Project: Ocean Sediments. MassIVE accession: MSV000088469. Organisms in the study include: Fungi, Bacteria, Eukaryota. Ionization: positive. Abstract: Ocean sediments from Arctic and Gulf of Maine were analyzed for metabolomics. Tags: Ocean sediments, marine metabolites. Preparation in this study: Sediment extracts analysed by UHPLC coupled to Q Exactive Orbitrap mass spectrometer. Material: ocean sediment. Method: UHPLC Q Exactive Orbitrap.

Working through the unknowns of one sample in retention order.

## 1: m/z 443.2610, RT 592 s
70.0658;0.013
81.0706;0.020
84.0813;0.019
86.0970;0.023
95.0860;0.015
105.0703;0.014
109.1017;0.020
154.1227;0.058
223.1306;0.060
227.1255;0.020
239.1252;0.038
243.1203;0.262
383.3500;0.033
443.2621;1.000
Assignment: Low-mass fragments fit 154.1227 C9H16NO+, 109.1017 C8H13+, 105.0703 C8H9+, 95.0860 C7H11+, 86.0970 C5H12N+, 84.0813 C5H10N+, 81.0706 C6H9+.

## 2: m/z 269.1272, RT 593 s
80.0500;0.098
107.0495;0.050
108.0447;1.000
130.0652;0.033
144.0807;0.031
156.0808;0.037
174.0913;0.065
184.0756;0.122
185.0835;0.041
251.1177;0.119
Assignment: Neutral losses: H2O to 251.1177. Low-mass fragments fit 108.0447 C6H6NO+, 80.0500 C5H6N+.

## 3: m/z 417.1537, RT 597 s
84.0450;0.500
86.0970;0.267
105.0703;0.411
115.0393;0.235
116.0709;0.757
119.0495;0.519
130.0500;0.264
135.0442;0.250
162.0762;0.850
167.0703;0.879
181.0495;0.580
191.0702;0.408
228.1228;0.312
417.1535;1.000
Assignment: Low-mass fragments fit 130.0500 C5H8NO3+, 116.0709 C5H10NO2+, 115.0393 C5H7O3+, 105.0703 C8H9+, 86.0970 C5H12N+, 84.0450 C4H6NO+. Often a marker: 84.0450 (glutamate or glutamine fragment); isomers are possible.

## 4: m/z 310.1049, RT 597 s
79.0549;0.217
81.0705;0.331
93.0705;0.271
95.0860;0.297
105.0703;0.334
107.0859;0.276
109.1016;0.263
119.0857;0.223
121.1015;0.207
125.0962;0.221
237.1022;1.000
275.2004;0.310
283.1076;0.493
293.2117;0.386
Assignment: Composition C16H17NNaO4+; not identified further. Another ion of the same compound would help confirm this.
Peak formulas, by exact mass: 79.0549: C6H7+ | 81.0705: C6H9+ | 93.0705: C7H9+ | 95.0860: C7H11+ | 105.0703: C8H9+ | 107.0859: C8H11+ | 109.1016: C8H13+ | 119.0857: C9H11+ | 121.1015: C9H13+ | 125.0962: C8H13O+

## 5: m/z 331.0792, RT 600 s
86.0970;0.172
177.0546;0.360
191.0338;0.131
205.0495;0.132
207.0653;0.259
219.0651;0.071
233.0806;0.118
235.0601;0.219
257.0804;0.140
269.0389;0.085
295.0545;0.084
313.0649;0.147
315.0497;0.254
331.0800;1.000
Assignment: Neutral losses: C2H2O3 to 257.0804. Low-mass fragments fit 86.0970 C5H12N+. Often a marker: 86.0970 (leucine or isoleucine immonium); isomers are possible.

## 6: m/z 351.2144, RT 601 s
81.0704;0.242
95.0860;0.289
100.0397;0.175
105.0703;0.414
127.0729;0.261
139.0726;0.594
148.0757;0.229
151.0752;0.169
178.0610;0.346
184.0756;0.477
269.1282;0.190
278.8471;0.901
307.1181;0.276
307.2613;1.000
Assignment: Low-mass fragments fit 148.0757 C9H10NO+, 105.0703 C8H9+, 100.0397 C4H6NO2+, 95.0860 C7H11+, 81.0704 C6H9+.

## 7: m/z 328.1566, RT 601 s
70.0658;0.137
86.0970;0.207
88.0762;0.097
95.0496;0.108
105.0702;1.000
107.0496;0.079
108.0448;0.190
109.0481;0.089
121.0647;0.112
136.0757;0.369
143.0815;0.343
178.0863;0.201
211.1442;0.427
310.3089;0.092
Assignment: Low-mass fragments fit 136.0757 C8H10NO+, 121.0647 C8H9O+, 108.0448 C6H6NO+, 107.0496 C7H7O+, 105.0702 C8H9+, 95.0496 C6H7O+, 88.0762 C4H10NO+, 86.0970 C5H12N+, 70.0658 C4H8N+. Often a marker: 136.0757 (tyrosine immonium), 86.0970 (leucine or isoleucine immonium); isomers are possible.

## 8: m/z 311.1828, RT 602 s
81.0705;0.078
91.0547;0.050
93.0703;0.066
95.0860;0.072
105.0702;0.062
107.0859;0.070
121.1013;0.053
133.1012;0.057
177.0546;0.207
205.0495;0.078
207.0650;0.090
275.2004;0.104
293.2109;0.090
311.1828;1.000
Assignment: Low-mass fragments fit 133.1012 C10H13+, 121.1013 C9H13+, 107.0859 C8H11+, 105.0702 C8H9+, 95.0860 C7H11+, 93.0703 C7H9+, 91.0547 C7H7+, 81.0705 C6H9+. Often a marker: 91.0547 (benzyl or tropylium); isomers are possible.

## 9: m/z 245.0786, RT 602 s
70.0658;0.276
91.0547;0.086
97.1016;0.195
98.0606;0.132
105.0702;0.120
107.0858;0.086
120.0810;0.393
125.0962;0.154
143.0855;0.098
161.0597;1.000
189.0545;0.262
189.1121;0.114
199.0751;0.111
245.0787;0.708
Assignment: Low-mass fragments fit 143.0855 C11H11+, 125.0962 C8H13O+, 107.0858 C8H11+, 105.0702 C8H9+, 98.0606 C5H8NO+, 91.0547 C7H7+, 70.0658 C4H8N+. Often a marker: 70.0658 (proline immonium); isomers are possible.

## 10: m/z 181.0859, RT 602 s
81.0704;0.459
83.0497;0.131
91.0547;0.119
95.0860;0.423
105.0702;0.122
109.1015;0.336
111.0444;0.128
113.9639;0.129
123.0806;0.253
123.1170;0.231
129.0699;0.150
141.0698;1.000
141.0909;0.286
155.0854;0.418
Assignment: C10H13O3+; most likely C10H12O3 as [M+H]+. No structure assigned.
Peak formulas, by exact mass: 81.0704: C6H9+ | 83.0497: C5H7O+ loss of C5H6O2 | 91.0547: C7H7+ loss of C3H6O3 | 95.0860: C7H11+ loss of C3H2O3 | 105.0702: C8H9+ loss of C2H4O3 | 109.1015: C8H13+ loss of C2O3 | 111.0444: C6H7O2+ loss of C4H6O | 123.0806: C8H11O+ loss of C2H2O2

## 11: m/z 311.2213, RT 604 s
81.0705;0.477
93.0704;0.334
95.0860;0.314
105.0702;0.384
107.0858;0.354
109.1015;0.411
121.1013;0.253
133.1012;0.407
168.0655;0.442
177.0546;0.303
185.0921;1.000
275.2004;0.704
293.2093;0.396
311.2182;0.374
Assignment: Composition C18H31O4+; not identified further.
Peak formulas, by exact mass: 81.0705: C6H9+ | 93.0704: C7H9+ | 95.0860: C7H11+ | 105.0702: C8H9+ | 107.0858: C8H11+ | 109.1015: C8H13+ | 121.1013: C9H13+ | 133.1012: C10H13+ | 275.2004: C18H27O2+ loss of 2 H2O

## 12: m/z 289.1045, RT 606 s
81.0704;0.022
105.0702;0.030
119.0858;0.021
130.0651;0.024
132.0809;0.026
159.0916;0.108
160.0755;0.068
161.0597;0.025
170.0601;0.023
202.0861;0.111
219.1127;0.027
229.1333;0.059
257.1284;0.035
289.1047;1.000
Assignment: Low-mass fragments fit 159.0916 C10H11N2+, 132.0809 C9H10N+, 130.0651 C9H8N+, 119.0858 C9H11+, 105.0702 C8H9+, 81.0704 C6H9+. Often a marker: 159.0916 (tryptophan immonium), 130.0651 (indole methylene); isomers are possible. Candidate ion formulas, none certain: C12H13N6O3+ (88% of fragment height).

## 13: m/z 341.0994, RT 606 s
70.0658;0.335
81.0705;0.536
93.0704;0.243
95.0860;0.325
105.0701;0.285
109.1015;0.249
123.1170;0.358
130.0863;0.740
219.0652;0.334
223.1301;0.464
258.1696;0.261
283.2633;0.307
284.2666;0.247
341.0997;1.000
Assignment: Low-mass fragments fit 130.0863 C6H12NO2+, 123.1170 C9H15+, 109.1015 C8H13+, 105.0701 C8H9+, 95.0860 C7H11+, 93.0704 C7H9+, 81.0705 C6H9+, 70.0658 C4H8N+. Often a marker: 70.0658 (proline immonium); isomers are possible.

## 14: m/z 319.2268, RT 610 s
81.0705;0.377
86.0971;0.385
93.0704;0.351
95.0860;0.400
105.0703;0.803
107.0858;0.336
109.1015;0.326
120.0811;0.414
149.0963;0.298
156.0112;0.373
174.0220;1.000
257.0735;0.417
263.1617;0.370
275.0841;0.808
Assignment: Low-mass fragments fit 149.0963 C10H13O+, 109.1015 C8H13+, 107.0858 C8H11+, 105.0703 C8H9+, 95.0860 C7H11+, 93.0704 C7H9+, 86.0971 C5H12N+, 81.0705 C6H9+. Often a marker: 86.0971 (leucine or isoleucine immonium); isomers are possible.

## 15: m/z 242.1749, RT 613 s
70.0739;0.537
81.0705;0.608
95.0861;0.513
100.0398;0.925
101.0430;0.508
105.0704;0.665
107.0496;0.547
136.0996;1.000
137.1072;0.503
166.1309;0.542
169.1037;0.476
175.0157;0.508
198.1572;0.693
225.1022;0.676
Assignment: Best ion formula, uncertain: C13H24NO3+.
Peak formulas, by exact mass: 81.0705: C6H9+ | 95.0861: C7H11+ | 105.0704: C8H9+ | 107.0496: C7H7O+

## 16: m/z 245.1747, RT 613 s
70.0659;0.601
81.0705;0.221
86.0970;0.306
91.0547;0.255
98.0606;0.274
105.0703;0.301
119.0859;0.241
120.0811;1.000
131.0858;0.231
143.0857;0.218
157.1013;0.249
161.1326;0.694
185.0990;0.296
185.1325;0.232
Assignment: Low-mass fragments fit 120.0811 C8H10N+, 86.0970 C5H12N+, 81.0705 C6H9+, 70.0659 C4H8N+. Often a marker: 120.0811 (phenylalanine immonium), 86.0970 (leucine or isoleucine immonium), 70.0659 (proline immonium); isomers are possible.

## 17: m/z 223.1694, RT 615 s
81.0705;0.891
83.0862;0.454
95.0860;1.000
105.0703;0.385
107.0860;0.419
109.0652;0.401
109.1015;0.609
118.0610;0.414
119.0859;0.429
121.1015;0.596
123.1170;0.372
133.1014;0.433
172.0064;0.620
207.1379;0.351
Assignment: Low-mass fragments fit 133.1014 C10H13+, 123.1170 C9H15+, 121.1015 C9H13+, 119.0859 C9H11+, 109.1015 C8H13+, 109.0652 C7H9O+, 107.0860 C8H11+, 105.0703 C8H9+, 95.0860 C7H11+, 83.0862 C6H11+, 81.0705 C6H9+.

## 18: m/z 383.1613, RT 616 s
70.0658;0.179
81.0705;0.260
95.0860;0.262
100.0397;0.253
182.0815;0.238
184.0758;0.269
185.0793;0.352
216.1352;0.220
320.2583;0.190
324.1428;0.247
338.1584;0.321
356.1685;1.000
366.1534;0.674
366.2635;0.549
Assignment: Low-mass fragments fit 100.0397 C4H6NO2+, 95.0860 C7H11+, 81.0705 C6H9+, 70.0658 C4H8N+. Often a marker: 70.0658 (proline immonium); isomers are possible.

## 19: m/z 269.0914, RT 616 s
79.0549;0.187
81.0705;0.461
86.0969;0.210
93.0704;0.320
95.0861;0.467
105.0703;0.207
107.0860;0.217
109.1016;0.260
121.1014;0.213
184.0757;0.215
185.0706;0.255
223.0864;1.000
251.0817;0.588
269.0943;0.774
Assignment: Neutral losses: H2O to 251.0817, CH2O2 to 223.0864. Candidate ion formulas, none certain: C15H13N2O3+ (83% of fragment height). Top candidate: [M+H]+ of C15H12N2O3. If C15H13N2O3+: fragment formulas: 251.0817 C15H11N2O2+, 223.0864 C14H11N2O+, 185.0706 C11H9N2O+, 184.0757 C12H10NO+, 105.0703 C8H9+, 93.0704 C7H9+, 79.0549 C6H7+.

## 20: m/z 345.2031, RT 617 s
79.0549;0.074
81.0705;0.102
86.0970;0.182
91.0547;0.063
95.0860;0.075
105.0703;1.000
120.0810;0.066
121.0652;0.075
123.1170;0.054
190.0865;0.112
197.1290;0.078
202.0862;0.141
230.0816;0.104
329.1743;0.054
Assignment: Low-mass fragments fit 123.1170 C9H15+, 121.0652 C8H9O+, 120.0810 C8H10N+, 105.0703 C8H9+, 95.0860 C7H11+, 91.0547 C7H7+, 86.0970 C5H12N+, 81.0705 C6H9+, 79.0549 C6H7+. Candidate ion formulas, none certain: C17H33N2OS2+ (68% of fragment height).

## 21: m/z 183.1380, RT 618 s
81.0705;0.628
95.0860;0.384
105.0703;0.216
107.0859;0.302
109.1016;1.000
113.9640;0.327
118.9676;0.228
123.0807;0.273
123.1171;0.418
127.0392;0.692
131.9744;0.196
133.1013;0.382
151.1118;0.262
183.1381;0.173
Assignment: C11H19O2+; most likely C11H18O2 as [M+H]+. No structure assigned.
Peak formulas, by exact mass: 81.0705: C6H9+ | 95.0860: C7H11+ loss of C4H8O2 | 105.0703: C8H9+ loss of C3H10O2 | 107.0859: C8H11+ loss of C3H8O2 | 109.1016: C8H13+ loss of C3H6O2 | 123.0807: C8H11O+ loss of C3H8O | 123.1171: C9H15+ loss of C2H4O2 | 133.1013: C10H13+ loss of CH6O2 | 151.1118: C10H15O+ loss of CH4O | 183.1381: precursor

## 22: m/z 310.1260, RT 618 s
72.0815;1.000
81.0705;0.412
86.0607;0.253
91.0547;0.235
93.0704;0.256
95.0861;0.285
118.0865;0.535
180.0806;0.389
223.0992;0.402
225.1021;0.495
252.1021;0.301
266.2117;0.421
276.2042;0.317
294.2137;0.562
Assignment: Low-mass fragments fit 118.0865 C5H12NO2+, 95.0861 C7H11+, 93.0704 C7H9+, 91.0547 C7H7+, 86.0607 C4H8NO+, 81.0705 C6H9+, 72.0815 C4H10N+. Often a marker: 91.0547 (benzyl or tropylium); isomers are possible.

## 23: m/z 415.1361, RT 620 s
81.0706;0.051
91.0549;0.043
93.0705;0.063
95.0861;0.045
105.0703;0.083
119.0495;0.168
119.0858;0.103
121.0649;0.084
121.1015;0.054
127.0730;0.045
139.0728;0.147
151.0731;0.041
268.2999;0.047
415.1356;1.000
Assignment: Low-mass fragments fit 121.1015 C9H13+, 121.0649 C8H9O+, 119.0858 C9H11+, 105.0703 C8H9+, 95.0861 C7H11+, 93.0705 C7H9+, 91.0549 C7H7+, 81.0706 C6H9+. Often a marker: 91.0549 (benzyl or tropylium); isomers are possible.

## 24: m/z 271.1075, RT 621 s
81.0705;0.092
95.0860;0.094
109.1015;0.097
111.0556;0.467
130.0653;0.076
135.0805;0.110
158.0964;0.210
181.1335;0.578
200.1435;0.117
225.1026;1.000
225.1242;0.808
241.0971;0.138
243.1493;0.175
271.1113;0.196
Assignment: Neutral losses: CH2O to 241.0971, CH2O2 to 225.1026. Low-mass fragments fit 158.0964 C11H12N+, 135.0805 C9H11O+, 130.0653 C9H8N+, 111.0556 C5H7N2O+, 109.1015 C8H13+, 95.0860 C7H11+, 81.0705 C6H9+.

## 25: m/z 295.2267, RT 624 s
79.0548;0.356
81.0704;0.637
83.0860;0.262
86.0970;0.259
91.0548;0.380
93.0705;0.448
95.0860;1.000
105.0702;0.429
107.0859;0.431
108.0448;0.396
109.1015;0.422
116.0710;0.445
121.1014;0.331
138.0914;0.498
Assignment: Low-mass fragments fit 121.1014 C9H13+, 109.1015 C8H13+, 107.0859 C8H11+, 105.0702 C8H9+, 95.0860 C7H11+, 93.0705 C7H9+, 91.0548 C7H7+, 86.0970 C5H12N+, 83.0860 C6H11+, 81.0704 C6H9+, 79.0548 C6H7+. Often a marker: 91.0548 (benzyl or tropylium), 86.0970 (leucine or isoleucine immonium); isomers are possible.

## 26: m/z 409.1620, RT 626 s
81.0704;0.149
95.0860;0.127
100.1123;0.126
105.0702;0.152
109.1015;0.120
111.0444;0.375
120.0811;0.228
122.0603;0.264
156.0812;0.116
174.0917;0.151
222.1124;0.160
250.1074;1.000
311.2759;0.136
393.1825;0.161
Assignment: Low-mass fragments fit 156.0812 C11H10N+, 122.0603 C7H8NO+, 120.0811 C8H10N+, 111.0444 C6H7O2+, 109.1015 C8H13+, 105.0702 C8H9+, 100.1123 C6H14N+, 95.0860 C7H11+, 81.0704 C6H9+. Often a marker: 120.0811 (phenylalanine immonium); isomers are possible.

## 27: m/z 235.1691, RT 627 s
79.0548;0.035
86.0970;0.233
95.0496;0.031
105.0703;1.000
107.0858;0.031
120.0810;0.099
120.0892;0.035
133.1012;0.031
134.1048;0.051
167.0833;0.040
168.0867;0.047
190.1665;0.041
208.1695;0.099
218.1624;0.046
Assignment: Low-mass fragments fit 105.0703 C8H9+, 86.0970 C5H12N+. Often a marker: 86.0970 (leucine or isoleucine immonium); isomers are possible.

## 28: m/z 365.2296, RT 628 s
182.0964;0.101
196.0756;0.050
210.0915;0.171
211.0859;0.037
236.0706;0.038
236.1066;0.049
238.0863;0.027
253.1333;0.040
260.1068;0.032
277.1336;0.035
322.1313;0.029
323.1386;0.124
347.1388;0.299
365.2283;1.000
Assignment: Not annotated.

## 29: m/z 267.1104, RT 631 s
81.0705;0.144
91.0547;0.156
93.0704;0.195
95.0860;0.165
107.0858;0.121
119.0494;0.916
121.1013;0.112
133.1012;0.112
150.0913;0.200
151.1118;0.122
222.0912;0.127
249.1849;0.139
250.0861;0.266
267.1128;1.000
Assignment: C16H15N2O2+; most likely C16H14N2O2 as [M+H]+. No structure assigned.
Peak formulas, by exact mass: 81.0705: C6H9+ | 91.0547: C7H7+ | 93.0704: C7H9+ | 107.0858: C8H11+ | 119.0494: C8H7O+ | 222.0912: C15H12NO+ loss of CH3NO | 250.0861: C16H12NO2+ loss of NH3 | 267.1128: precursor
